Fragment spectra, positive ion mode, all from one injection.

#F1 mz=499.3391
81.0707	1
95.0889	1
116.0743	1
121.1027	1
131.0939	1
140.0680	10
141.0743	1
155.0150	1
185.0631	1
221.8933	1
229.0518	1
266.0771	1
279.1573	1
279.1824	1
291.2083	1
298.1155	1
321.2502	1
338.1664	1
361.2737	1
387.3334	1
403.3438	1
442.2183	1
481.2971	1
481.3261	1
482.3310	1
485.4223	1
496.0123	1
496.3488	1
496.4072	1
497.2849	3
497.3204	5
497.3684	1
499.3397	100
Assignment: Best ion formula, uncertain: C24H52O8P+. This scan alone may not settle the call. tR 584 s.

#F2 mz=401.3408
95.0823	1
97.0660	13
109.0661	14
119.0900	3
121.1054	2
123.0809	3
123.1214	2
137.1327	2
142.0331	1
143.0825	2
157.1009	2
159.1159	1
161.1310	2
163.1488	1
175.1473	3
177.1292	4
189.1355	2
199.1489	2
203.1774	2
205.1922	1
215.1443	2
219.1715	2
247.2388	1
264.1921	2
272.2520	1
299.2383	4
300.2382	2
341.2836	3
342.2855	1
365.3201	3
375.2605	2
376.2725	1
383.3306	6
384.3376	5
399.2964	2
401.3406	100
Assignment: Likely formula C27H44O2 ([M+H]+, ion C27H45O2+). tR 586 s.

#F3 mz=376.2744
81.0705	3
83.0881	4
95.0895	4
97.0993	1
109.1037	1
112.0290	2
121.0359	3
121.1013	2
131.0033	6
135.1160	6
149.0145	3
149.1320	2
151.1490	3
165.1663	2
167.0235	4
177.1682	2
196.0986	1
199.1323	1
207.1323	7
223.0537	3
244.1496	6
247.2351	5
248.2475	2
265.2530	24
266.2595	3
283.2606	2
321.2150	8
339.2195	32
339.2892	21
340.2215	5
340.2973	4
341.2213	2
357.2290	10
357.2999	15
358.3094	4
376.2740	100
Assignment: Mass differences fit HCl to 340.2973. Fragments with one fitting formula: 151.1490 C11H19+, 149.1320 C11H17+, 121.1013 C9H13+, 81.0705 C6H9+. No formula scored well. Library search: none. tR 587 s.

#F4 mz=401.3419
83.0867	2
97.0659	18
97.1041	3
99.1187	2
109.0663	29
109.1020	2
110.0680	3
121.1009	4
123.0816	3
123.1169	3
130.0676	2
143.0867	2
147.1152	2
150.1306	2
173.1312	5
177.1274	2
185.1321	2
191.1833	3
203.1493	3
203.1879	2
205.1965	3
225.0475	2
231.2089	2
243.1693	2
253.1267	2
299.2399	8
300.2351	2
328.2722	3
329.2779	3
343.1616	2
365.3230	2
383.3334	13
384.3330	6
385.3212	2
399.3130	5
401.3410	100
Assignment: Best ion formula, uncertain: C27H45O2+. tR 587 s.

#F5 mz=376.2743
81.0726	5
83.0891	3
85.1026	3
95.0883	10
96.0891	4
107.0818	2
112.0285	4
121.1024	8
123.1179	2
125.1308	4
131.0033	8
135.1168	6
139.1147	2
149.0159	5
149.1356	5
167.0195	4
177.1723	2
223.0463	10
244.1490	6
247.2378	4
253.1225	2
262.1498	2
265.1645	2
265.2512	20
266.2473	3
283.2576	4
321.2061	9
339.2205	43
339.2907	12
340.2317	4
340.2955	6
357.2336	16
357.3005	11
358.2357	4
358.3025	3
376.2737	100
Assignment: Fragments with one fitting formula: 135.1168 C10H15+, 123.1179 C9H15+. No formula scored well. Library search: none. tR 588 s.

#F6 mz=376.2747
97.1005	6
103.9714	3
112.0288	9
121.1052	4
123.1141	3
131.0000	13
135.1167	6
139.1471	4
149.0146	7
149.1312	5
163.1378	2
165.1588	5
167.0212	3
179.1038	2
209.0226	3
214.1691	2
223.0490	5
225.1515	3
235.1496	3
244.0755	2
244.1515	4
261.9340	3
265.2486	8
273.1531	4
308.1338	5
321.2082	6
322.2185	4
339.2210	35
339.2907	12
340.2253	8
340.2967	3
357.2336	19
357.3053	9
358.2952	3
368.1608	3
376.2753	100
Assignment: Fragments with one fitting formula: 135.1167 C10H15+, 97.1005 C7H13+. No formula scored well. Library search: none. tR 590 s.

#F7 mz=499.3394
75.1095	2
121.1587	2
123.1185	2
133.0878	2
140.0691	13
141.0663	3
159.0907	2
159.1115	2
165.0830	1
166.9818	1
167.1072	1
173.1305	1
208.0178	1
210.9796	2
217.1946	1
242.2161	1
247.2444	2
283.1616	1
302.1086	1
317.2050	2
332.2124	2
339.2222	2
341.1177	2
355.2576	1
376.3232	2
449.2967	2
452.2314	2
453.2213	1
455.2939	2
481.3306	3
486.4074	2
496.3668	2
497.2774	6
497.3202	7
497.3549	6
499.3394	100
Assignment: Best ion formula, uncertain: C24H52O8P+. This scan alone may not settle the call. tR 590 s.

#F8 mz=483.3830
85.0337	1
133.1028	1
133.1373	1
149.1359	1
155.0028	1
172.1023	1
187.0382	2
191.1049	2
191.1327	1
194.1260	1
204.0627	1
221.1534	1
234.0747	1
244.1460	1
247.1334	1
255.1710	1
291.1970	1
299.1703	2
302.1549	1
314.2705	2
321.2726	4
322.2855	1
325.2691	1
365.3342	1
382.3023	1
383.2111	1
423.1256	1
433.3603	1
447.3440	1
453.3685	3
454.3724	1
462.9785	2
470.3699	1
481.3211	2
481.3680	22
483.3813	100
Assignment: Best ion formula, uncertain: C30H52NaO3+. This scan alone may not settle the call. tR 591 s.

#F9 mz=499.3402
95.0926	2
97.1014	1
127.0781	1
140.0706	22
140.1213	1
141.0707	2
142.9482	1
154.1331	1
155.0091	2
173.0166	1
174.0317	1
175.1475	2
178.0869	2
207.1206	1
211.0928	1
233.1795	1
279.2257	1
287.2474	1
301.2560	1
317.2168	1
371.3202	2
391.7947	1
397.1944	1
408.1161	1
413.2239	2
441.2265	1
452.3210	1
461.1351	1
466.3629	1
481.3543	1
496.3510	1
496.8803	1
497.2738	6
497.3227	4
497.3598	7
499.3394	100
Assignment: Best ion formula, uncertain: C24H52O8P+. This scan alone may not settle the call. tR 591 s.

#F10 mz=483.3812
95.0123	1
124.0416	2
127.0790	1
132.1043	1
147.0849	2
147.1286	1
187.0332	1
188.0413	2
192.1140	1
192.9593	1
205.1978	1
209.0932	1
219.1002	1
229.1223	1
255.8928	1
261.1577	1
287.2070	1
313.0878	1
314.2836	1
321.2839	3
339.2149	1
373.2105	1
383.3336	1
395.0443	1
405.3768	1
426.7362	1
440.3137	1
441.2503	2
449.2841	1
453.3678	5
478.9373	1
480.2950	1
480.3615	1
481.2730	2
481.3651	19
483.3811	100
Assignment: Best ion formula, uncertain: C30H52NaO3+. This scan alone may not settle the call. tR 592 s.

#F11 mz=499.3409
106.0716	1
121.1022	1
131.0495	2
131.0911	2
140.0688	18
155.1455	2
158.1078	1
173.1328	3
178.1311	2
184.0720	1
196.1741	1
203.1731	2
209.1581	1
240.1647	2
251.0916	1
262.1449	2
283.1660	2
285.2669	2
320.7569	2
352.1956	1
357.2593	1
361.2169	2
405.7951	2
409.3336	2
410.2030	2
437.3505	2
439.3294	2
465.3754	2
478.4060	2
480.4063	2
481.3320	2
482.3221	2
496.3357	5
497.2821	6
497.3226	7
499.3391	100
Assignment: Best ion formula, uncertain: C24H52O8P+. This scan alone may not settle the call. tR 592 s.

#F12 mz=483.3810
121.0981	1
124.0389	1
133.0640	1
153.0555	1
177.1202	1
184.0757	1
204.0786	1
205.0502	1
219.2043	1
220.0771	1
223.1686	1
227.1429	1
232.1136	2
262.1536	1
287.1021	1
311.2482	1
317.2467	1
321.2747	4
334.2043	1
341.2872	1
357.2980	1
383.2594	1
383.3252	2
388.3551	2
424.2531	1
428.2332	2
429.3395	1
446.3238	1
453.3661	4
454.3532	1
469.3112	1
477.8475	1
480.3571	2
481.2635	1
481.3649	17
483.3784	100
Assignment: Best ion formula, uncertain: C30H52NaO3+. This scan alone may not settle the call. tR 593 s.

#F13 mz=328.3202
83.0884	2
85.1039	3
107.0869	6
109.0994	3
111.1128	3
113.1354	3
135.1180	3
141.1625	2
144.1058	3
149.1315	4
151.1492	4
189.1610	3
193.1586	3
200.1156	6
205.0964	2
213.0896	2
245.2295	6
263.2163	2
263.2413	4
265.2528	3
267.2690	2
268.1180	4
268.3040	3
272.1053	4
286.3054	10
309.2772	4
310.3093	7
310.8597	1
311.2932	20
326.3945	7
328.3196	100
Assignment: Composition C20H42NO2+; not identified further. tR 594 s.

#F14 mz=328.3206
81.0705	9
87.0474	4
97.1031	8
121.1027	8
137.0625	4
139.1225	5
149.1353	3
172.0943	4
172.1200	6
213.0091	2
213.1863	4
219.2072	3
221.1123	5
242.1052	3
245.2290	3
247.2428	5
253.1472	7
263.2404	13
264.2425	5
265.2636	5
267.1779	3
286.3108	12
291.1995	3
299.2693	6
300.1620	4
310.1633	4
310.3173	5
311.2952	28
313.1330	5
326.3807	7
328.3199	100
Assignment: Composition C20H42NO2+; not identified further. tR 595 s.

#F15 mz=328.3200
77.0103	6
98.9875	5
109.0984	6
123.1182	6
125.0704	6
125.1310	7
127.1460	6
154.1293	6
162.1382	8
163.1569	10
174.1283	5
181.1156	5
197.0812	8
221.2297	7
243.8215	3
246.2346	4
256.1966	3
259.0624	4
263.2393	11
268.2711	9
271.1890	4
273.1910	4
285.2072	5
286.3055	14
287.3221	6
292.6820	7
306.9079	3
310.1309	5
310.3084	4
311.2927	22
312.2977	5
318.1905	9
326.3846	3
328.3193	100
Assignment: Best ion formula, uncertain: C20H42NO2+. tR 597 s.

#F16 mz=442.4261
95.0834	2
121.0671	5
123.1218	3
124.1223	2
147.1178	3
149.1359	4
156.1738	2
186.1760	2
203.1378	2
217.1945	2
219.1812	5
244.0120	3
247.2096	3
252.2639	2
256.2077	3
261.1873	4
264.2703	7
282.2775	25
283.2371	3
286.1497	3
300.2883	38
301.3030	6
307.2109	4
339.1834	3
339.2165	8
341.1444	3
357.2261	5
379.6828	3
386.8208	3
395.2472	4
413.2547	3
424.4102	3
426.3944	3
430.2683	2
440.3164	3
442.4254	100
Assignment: Best ion formula, uncertain: C27H56NO3+. This scan alone may not settle the call. tR 597 s.

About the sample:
Organism or sample type: Mus musculus
Acquired on: maXis
Sample: extract: ethanol-water (9:1); material: feces; antibiotics: none; strain: FVB; health: NASH driven HCC, TGFbrko; treatment: high-fat diet; time: 5 months; method: reverse phase C18, ESI positive, maXis Impact HD
Dataset: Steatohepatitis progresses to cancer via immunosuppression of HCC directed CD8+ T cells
